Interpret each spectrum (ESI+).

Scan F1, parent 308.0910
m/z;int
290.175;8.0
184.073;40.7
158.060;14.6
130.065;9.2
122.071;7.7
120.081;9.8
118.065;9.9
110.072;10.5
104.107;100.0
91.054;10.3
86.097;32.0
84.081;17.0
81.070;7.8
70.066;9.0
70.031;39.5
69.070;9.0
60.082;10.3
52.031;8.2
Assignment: By mass alone: 120.081 C8H10N+, 104.107 C5H14NO+, 91.054 C7H7+, 86.097 C5H12N+, 84.081 C5H10N+, 81.070 C6H9+, 70.066 C4H8N+, 69.070 C5H9+, 60.082 C3H10N+. Commonly read as 104.107 (choline), 84.081 (lysine or pipecolate immonium), though other structures fit. No confident formula. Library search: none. Eluted at 3.3 min.

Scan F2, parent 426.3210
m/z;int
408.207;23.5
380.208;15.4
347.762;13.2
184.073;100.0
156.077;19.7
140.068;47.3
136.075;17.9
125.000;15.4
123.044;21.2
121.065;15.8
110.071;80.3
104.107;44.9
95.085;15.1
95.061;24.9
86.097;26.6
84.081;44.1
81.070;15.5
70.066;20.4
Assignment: By mass alone: 104.107 C5H14NO+, 95.061 C5H7N2+, 86.097 C5H12N+, 84.081 C5H10N+, 81.070 C6H9+, 70.066 C4H8N+. Commonly read as 104.107 (choline), 84.081 (lysine or pipecolate immonium), 70.066 (proline immonium), though other structures fit. No confident formula. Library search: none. Eluted at 3.3 min.

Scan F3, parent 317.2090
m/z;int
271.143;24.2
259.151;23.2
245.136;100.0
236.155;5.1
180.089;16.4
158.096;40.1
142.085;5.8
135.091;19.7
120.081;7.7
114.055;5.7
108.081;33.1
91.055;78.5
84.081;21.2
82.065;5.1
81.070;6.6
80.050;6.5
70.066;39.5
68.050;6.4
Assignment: By mass alone: 114.055 C5H8NO2+, 108.081 C7H10N+, 91.055 C7H7+, 84.081 C5H10N+, 82.065 C5H8N+, 81.070 C6H9+, 80.050 C5H6N+, 70.066 C4H8N+, 68.050 C4H6N+. Commonly read as 91.055 (benzyl or tropylium), 84.081 (lysine or pipecolate immonium), 70.066 (proline immonium), though other structures fit. No confident formula. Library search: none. Eluted at 3.3 min.

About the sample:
Organism or sample type: Papio
Instrument: Q Exactive
Preparation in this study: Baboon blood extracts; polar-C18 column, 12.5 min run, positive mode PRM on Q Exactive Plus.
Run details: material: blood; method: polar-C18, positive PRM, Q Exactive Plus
Title: Massive UTEP BB Pos PRM 04192019
